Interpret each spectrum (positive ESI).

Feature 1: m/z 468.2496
[117.0324 72]
[147.0423 165]
[177.0545 445] C10H9O3+
[204.1004 78] C12H14NO2+
[234.1133 202] C13H16NO3+
[292.2027 446] C16H26N3O2+
[322.2141 166]
[323.2154 110]
[337.2137 77]
[468.2523 1000] precursor
Interpretation: [M+H]+ of C26H33N3O5; a weak lead is COc1cc(C=CC(=O)NCCCNCCCCNC(=O)C=Cc2ccc(O)cc2)ccc1O or something close to it. Observed at 172 s.
Candidates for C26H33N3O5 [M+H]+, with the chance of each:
COc1cc(C=CC(=O)NCCCNCCCCNC(=O)C=Cc2ccc(O)cc2)ccc1O (0.24)
COc1cc(C=CC(=O)NCCCCNCCCNC(=O)C=Cc2ccc(O)cc2)ccc1O (0.18)
COc1cc(C=CC(=O)NCCCN(CCCCN)C(=O)C=Cc2ccc(O)cc2)ccc1O (0.08)
COc1cc(C=CC(=O)N(CCCN)CCCCNC(=O)C=Cc2ccc(O)cc2)ccc1O (0.07)
COc1cc(C=CC(=O)N(CCCCN)CCCNC(=O)C=Cc2ccc(O)cc2)ccc1O (0.06)
other (0.37)

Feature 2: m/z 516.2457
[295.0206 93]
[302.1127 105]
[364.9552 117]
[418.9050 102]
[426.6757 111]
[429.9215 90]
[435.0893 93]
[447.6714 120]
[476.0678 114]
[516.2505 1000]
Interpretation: Best ion formula, uncertain: C28H35N3NaO5+. This ion alone may not settle the call. Observed at 174 s.

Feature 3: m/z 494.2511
[119.0446 247]
[128.1071 958] C7H14NO+
[147.0440 1000] C9H7O2+
[177.0543 331] C10H9O3+
[204.1019 707] C12H14NO2+
[221.1274 233]
[264.8051 205]
[275.1743 216]
[276.1790 199] C13H26NO5+
[348.2269 582]
Interpretation: Best ion formula, uncertain: C29H36NO6+. This scan alone may not settle the call. Observed at 175 s.

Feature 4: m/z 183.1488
[77.0028 71]
[85.0624 73]
[97.9684 124]
[113.9627 99]
[141.9546 127]
[156.1384 1000] C9H18NO+ (loss of HCN)
[157.1420 158]
[159.0708 96]
[159.9692 365]
[183.1488 460] precursor
Interpretation: Likely formula C10H18N2O ([M+H]+, ion C10H19N2O+). This scan alone may not settle the call. Observed at 181 s.

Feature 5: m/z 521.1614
[177.0191 86] C9H5O4+
[177.0553 1000] C10H9O3+
[342.8412 123]
[345.1145 146] C22H17O4+
[371.0912 77] C23H15O5+
[375.1173 77]
[411.9031 77]
[479.0500 77]
[492.7919 71]
[521.1625 353] precursor
Interpretation: Best ion formula, uncertain: C25H29O12+. This scan alone may not settle the call. Observed at 186 s.

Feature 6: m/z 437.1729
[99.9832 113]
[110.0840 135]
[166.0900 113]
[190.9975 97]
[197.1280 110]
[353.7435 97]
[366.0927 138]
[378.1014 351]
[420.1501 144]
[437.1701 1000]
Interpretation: Best ion formula, uncertain: C24H25N2O6+. This scan alone may not settle the call. Observed at 191 s.

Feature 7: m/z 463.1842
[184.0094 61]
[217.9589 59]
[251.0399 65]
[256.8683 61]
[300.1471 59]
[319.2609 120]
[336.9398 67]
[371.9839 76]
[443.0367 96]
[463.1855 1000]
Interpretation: Best ion formula, uncertain: C24H28N2NaO6+. This scan alone may not settle the call. Observed at 203 s.

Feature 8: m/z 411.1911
[119.0542 114]
[145.0291 149] C9H5O2+
[147.0440 649] C9H7O2+
[177.0552 1000] C10H9O3+
[178.0596 186]
[235.1443 419] C13H19N2O2+
[261.1232 107] C14H17N2O3+
[265.1573 414] C19H21O+
[291.1289 112]
[411.1918 621] precursor
Interpretation: Likely formula C23H26N2O5 ([M+H]+, ion C23H27N2O5+). Class: Cinnamic acids and derivatives. Observed at 206 s.
Candidates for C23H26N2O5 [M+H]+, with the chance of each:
COc1cc(C=CC(=O)NCCCCNC(=O)C=Cc2ccc(O)cc2)ccc1O (0.39)
Coumaroyl feruloylputrescine, COc1cc(C=CC(=O)N(CCCCN)C(=O)C=Cc2ccc(O)cc2)ccc1O (0.05)
other (0.56)

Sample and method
Sample origin: Homo sapiens
MS platform: impact
Extract: ethanol-water (9:1)
Clinical group: healthy
Method: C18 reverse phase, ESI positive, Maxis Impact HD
Time: day 2
Material: feces
Study: Malawi Legume Study
